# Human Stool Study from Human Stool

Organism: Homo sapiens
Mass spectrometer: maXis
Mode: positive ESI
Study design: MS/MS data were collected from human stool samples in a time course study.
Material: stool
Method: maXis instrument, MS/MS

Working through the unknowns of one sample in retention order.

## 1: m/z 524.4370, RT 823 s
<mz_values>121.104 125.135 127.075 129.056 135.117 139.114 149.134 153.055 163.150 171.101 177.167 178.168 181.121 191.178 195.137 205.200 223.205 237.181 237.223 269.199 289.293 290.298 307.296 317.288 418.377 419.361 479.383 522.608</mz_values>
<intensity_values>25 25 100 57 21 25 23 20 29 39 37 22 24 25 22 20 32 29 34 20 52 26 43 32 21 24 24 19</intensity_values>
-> Mass differences fit C2H7N to 479.383. By mass alone: 149.134 C11H17+.

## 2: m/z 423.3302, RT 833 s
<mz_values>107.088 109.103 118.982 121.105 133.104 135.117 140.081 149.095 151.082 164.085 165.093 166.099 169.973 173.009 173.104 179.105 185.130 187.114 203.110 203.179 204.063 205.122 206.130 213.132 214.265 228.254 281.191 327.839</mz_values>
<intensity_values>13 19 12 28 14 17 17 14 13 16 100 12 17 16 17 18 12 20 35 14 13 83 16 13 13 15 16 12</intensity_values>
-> Tentative formulas, best first: C26H47O2S+, score 0.55. If right, neutral C26H46O2S, [M+H]+. If C26H47O2S+: main product ions: 281.191 C17H29OS+, 213.132 C12H21OS+, 205.122 C13H17O2+, 203.179 C15H23+, 203.110 C10H19O2S+, 179.105 C11H15O2+, 165.093 C7H17O2S+, 149.095 C10H13O+, 135.117 C10H15+, 133.104 C7H17S+.

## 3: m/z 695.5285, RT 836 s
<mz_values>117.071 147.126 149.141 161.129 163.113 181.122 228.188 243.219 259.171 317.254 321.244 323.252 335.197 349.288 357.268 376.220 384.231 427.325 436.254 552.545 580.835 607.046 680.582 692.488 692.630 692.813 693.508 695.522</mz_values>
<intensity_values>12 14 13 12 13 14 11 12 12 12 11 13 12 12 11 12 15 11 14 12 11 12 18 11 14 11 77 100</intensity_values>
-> Ion formula probably C42H72NaO6+. Another ion of the same compound would help confirm this.

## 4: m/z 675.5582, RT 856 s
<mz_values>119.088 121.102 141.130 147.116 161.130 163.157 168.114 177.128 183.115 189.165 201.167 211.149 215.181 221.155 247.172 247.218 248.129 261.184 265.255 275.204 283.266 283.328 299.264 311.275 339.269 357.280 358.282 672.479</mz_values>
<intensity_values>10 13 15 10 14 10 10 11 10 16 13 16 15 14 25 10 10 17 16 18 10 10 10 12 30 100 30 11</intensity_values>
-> Ion C42H75O6+, likely [M+H]+ of C42H74O6; structure open. Likely class: Steroids and steroid derivatives. This scan alone may not settle the call. Confidence 0.82.
Chance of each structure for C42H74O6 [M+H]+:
- CCCCCCC(O)CCCCCCCCCCC(=O)OC1CCC2(C)C(CCC3C2CC(O)C2(C)C(C(C)CCC(=O)O)CCC32)C1 (in silico) (0.07)
- CCCCCCC(O)CCCCCCCCCCC(=O)OC1CCC2(C)C(C1)CC(O)C1C2CCC2(C)C(C(C)CCC(=O)O)CCC12 (in silico) (0.05)
- other (0.88)
Peaks:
- 121.102: C9H13+
- 147.116: C11H15+
- 177.128: C12H17O+
- 189.165: C14H21+
- 211.149: C16H19+
- 215.181: C16H23+
- 221.155: C14H21O2+
- 247.172: C16H23O2+
- 261.184: C17H25O2+
- 265.255: C18H33O+
- 275.204: C18H27O2+
- 283.266: C18H35O2+
- 311.275: C23H35+
- 339.269: C24H35O+
- 357.280: C24H37O2+
